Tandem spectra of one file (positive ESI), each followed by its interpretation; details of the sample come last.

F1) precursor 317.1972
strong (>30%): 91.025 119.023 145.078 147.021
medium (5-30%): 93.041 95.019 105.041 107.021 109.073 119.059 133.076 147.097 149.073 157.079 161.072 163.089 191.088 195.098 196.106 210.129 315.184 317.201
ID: Fragments with one fitting formula: 133.076 C8H9N2+. RT = 212 s

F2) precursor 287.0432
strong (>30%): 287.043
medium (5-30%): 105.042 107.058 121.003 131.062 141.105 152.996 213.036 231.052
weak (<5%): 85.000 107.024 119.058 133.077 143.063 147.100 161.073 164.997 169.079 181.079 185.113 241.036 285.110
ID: Neutral losses: CH2O2 to 241.036. RT = 212 s

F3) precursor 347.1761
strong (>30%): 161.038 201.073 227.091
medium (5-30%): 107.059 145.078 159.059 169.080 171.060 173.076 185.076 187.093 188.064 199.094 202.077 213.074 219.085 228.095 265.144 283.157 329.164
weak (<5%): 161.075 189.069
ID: Tentative composition C22H23N2O2+. This ion alone may not settle the call. Some main peaks are unassigned, so the spectrum may be mixed. RT = 214 s

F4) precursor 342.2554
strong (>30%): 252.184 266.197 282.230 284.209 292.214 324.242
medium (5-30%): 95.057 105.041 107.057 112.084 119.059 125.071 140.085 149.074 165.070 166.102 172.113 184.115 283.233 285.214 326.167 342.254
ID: Fragments with one fitting formula: 172.113 C12H14N+, 125.071 C6H9N2O+. RT = 217 s

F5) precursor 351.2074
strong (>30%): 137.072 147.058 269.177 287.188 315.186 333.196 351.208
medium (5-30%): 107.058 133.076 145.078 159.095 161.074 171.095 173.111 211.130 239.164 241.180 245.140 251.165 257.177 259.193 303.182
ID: Neutral losses: H2O to 333.196, 2 H2O to 315.186. Fragments with one fitting formula: 133.076 C8H9N2+. RT = 220 s

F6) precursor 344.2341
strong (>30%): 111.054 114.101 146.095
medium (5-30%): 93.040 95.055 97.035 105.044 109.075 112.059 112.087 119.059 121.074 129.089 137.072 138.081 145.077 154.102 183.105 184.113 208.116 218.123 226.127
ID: Fragments with one fitting formula: 112.087 C5H10N3+. RT = 221 s

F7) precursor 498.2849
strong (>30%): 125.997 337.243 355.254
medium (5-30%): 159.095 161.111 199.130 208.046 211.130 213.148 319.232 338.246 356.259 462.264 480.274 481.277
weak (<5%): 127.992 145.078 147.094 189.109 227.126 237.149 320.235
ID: Neutral losses: H2O to 480.274, 2 H2O to 462.264. RT = 221 s

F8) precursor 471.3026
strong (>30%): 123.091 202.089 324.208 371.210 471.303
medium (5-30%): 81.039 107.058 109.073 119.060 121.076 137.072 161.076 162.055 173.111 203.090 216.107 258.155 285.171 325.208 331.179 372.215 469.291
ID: Fragments with one fitting formula: 121.076 C7H9N2+. RT = 227 s

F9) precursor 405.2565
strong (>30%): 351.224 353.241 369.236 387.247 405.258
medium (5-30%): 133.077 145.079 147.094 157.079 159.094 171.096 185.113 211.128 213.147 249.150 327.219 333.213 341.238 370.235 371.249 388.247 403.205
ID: Neutral losses: 2 H2O to 369.236, 3 H2O to 351.224. RT = 229 s

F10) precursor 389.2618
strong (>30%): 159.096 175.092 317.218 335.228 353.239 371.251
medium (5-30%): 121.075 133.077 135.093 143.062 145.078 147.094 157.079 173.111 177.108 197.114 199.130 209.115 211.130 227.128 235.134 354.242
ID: Neutral losses: H2O to 371.251, 2 H2O to 353.239, 3 H2O to 335.228. RT = 231 s

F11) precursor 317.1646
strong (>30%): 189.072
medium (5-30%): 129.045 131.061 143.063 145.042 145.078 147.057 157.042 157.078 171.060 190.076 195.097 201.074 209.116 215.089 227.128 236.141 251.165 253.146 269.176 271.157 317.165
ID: Fragments with one fitting formula: 131.061 C8H7N2+, 129.045 C8H5N2+. RT = 231 s

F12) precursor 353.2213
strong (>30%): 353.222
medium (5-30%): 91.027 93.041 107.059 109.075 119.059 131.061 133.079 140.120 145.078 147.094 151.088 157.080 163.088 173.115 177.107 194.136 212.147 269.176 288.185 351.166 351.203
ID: Fragments with one fitting formula: 131.061 C8H7N2+. RT = 233 s

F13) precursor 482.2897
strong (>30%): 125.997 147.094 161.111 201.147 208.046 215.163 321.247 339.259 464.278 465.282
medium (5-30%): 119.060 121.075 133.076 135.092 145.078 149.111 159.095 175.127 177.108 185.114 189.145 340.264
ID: Neutral losses: H2O to 464.278. Fragments with one fitting formula: 133.076 C8H9N2+. RT = 233 s

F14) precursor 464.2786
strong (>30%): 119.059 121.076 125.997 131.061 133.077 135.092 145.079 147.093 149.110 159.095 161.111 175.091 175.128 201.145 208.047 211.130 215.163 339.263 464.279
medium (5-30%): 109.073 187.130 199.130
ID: Fragments with one fitting formula: 135.092 C8H11N2+, 121.076 C7H9N2+. RT = 234 s

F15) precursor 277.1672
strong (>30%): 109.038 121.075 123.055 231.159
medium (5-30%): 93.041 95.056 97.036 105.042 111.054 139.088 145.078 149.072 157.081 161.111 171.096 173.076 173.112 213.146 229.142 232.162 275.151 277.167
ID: Not annotated. RT = 238 s

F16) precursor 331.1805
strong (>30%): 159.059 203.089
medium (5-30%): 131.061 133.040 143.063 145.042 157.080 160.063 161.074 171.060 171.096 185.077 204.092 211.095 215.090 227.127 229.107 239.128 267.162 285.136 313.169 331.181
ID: Formula candidates: C14H27N4O3S+, score 0.74. If right, neutral C14H26N4O3S, [M+H]+. If C14H27N4O3S+: fragments: 313.169 C14H25N4O2S+, 171.096 C8H15N2S+, 161.074 C6H13N2OS+, 159.059 C6H11N2OS+, 157.080 C7H13N2S+, 133.040 C7H5N2O+, 131.061 C8H7N2+. Neutral losses: H2O to 313.169. RT = 238 s

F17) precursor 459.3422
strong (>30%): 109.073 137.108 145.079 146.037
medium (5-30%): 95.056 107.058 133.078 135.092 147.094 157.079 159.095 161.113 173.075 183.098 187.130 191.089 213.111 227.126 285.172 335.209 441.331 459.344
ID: Neutral losses: H2O to 441.331. Fragments with one fitting formula: 135.092 C8H11N2+. RT = 243 s

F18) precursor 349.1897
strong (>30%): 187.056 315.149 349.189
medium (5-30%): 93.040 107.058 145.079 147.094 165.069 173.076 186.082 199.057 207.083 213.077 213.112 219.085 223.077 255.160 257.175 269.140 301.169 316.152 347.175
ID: No confident match or formula. RT = 247 s

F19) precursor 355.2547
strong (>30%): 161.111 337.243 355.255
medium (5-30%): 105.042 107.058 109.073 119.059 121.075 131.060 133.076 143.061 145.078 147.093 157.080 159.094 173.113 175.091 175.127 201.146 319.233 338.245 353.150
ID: Neutral losses: H2O to 337.243, 2 H2O to 319.233. Fragments with one fitting formula: 133.076 C8H9N2+. RT = 252 s

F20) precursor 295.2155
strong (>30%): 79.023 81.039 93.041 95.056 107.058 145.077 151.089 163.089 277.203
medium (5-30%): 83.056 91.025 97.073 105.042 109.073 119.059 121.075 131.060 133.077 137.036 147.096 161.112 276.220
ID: Neutral losses: H2O to 277.203. Fragments with one fitting formula: 131.060 C8H7N2+. RT = 254 s

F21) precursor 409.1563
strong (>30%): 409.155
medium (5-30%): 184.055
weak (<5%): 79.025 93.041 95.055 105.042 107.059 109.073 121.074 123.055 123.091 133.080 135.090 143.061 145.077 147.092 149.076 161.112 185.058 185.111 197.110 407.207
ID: Fragments with one fitting formula: 147.092 C9H11N2+, 143.061 C9H7N2+, 123.055 C6H7N2O+. RT = 258 s

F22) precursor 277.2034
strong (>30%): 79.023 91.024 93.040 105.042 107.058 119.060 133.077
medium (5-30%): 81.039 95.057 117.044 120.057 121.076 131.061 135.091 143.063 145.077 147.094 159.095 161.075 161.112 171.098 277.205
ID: Fragments with one fitting formula: 135.091 C8H11N2+, 121.076 C7H9N2+. RT = 262 s

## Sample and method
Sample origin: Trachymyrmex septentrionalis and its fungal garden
Instrument: impact HD
Run details: material: fungus garden; latitude and longitude as deposited: 39.71 N, 74.66 W; extract: dichloromethane:methanol 2:1
Study: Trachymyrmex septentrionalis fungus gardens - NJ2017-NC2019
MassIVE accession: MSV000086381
